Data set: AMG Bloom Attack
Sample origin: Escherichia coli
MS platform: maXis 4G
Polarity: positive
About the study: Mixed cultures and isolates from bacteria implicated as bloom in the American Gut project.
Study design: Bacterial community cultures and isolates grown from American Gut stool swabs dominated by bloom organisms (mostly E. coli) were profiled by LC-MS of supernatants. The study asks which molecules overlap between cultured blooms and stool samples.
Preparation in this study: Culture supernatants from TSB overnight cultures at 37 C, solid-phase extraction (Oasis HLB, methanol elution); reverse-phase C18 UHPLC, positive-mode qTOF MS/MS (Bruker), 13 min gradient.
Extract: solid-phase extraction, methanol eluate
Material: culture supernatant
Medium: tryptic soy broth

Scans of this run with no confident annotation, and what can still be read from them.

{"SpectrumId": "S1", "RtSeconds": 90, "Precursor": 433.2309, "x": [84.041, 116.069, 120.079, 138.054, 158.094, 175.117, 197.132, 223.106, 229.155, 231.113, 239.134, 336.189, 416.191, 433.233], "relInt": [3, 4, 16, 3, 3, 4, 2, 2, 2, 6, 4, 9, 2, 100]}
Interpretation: Small ions: 116.069 C5H10NO2+.

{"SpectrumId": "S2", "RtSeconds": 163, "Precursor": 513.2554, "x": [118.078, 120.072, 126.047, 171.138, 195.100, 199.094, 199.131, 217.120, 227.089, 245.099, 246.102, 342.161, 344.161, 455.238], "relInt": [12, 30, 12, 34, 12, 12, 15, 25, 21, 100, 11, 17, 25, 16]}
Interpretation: Small ions: 171.138 C10H19O2+.

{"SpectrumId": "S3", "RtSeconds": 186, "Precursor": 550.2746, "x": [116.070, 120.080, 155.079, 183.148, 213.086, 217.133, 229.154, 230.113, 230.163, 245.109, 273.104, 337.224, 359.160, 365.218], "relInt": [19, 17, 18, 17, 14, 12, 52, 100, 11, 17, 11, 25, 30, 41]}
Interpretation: Small ions: 120.080 C8H10N+, 116.070 C5H10NO2+. Often a marker: 120.080 (phenylalanine immonium); isomers are possible.

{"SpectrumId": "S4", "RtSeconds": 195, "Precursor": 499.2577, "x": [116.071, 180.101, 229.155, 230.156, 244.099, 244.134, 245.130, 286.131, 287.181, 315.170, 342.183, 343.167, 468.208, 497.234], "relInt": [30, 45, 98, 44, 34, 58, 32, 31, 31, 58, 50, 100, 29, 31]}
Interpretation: Losses from the precursor: CH5N to 468.208.

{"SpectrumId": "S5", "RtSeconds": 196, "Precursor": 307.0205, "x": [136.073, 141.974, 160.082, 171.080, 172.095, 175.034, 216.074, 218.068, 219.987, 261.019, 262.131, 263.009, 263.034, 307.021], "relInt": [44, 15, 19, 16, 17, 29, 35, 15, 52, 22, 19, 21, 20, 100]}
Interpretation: Best ion formula, uncertain: C13H11N2O3S2+. This scan alone may not settle the call.

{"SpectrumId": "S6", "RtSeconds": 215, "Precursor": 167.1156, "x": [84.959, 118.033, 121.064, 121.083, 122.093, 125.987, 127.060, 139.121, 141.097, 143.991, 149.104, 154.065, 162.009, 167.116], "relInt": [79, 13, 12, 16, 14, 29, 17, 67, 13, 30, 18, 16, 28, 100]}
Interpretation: Losses from the precursor: H2O to 149.104, CH3NO to 122.093.

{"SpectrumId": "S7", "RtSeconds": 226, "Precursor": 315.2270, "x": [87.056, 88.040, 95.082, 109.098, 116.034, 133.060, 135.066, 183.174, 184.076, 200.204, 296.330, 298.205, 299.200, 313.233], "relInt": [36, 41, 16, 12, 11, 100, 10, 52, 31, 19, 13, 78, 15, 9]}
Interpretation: Small ions: 88.040 C3H6NO2+, 87.056 C3H7N2O+.

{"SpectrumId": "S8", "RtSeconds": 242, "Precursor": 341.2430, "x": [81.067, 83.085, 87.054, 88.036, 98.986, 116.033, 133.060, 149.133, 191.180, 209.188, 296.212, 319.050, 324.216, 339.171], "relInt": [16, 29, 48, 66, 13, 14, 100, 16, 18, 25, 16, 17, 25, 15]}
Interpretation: C18H33N2O4+; most likely C18H32N2O4 as [M+H]+. No structure assigned.
Peak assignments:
83.085 = C6H11+
87.054 = C3H7N2O+
116.033 = C4H6NO3+
133.060 = C4H9N2O3+
149.133 = C11H17+ (loss of C7H16N2O4)
209.188 = C14H25O+ (loss of C4H8N2O3)
324.216 = C18H30NO4+ (loss of NH3)
